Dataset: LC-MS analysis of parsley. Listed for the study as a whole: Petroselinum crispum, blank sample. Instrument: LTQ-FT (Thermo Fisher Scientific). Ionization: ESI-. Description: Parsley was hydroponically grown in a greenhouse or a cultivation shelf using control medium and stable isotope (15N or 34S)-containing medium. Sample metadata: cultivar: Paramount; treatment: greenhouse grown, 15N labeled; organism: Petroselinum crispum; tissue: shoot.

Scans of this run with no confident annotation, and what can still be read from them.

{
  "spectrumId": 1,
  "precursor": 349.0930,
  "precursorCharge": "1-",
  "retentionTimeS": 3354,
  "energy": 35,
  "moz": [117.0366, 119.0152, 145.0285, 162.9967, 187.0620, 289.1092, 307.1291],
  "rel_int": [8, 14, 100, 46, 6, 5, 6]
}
Tentative composition C17H17O8-.

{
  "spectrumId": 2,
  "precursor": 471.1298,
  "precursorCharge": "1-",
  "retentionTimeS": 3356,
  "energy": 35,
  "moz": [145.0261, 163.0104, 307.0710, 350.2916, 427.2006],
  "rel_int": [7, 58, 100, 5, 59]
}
Ion formula C24H23O10-; adduct and structure open. A better scan would help confirm this. Much of the strong signal is not assigned to this ion.

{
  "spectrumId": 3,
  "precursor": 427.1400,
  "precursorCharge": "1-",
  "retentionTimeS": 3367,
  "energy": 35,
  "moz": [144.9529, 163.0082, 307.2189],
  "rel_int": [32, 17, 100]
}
Ion formula C23H23O8-; adduct and structure open. A better scan would help confirm this. Much of the strong signal is not assigned to this ion.
